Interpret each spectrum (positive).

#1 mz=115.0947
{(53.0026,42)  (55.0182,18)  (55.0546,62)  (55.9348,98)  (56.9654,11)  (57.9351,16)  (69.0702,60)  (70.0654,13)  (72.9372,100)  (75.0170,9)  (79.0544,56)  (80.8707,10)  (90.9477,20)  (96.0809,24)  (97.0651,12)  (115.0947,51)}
The ion is C6H12NO+. What was isolated is the M+1 isotope of that ion. Eluted at 3.9 min.

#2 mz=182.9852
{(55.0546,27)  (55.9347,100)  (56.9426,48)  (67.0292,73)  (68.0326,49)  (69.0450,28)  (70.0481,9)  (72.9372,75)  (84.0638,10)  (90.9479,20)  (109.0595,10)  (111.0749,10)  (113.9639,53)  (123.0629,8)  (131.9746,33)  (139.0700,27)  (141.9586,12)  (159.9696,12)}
Probably not a sample metabolite as such: iron adduct ion, FeC5H7N2O2+. Eluted at 3.9 min.

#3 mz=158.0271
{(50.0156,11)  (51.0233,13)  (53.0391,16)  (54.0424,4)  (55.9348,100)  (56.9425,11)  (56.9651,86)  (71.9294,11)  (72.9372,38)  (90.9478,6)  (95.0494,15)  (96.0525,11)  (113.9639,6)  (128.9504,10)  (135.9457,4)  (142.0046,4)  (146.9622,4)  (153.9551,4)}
The ion is C6H8NO2S+. A better scan would help confirm this. Much of the strong signal is not assigned to this ion. Eluted at 3.9 min.

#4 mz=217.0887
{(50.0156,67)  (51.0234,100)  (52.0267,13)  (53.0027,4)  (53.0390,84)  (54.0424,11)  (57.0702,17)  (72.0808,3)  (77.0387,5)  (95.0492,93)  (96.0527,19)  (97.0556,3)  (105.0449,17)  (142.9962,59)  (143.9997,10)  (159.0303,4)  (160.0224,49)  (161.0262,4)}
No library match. Ranked ion formulas (unconfirmed): C10H17O3S+, score 0.14. Small ions: 95.0492 C6H7O+, 57.0702 C4H9+, 53.0390 C4H5+, 51.0234 C4H3+. Eluted at 3.9 min.

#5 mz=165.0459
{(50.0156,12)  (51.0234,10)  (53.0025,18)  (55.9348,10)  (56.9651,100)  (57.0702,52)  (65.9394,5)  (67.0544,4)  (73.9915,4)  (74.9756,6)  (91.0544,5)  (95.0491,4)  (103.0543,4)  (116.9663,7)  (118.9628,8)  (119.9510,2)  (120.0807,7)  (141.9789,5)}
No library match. No confident formula. Small ions: 51.0234 C4H3+. Eluted at 3.9 min.

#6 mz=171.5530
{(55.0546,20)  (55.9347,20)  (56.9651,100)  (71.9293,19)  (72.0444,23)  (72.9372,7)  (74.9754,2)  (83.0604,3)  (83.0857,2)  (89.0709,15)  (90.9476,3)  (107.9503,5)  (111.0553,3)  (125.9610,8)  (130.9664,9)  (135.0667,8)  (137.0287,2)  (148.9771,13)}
Likely inorganic or metal-containing ion. Eluted at 3.9 min.

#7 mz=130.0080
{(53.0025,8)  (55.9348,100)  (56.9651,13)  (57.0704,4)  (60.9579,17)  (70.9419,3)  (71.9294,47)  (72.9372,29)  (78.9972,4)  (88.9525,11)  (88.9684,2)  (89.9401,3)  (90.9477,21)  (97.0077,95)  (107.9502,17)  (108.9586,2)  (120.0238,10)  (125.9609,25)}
Likely inorganic or metal-containing ion. Eluted at 3.9 min.

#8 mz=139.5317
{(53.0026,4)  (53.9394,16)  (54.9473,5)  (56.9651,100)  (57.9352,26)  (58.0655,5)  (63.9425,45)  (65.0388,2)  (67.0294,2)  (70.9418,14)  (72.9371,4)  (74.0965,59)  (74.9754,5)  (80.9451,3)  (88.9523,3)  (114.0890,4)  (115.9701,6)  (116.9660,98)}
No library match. No confident formula. Eluted at 3.9 min.

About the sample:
Sample origin: Homo sapiens
Mass spectrometer: Q Exactive
This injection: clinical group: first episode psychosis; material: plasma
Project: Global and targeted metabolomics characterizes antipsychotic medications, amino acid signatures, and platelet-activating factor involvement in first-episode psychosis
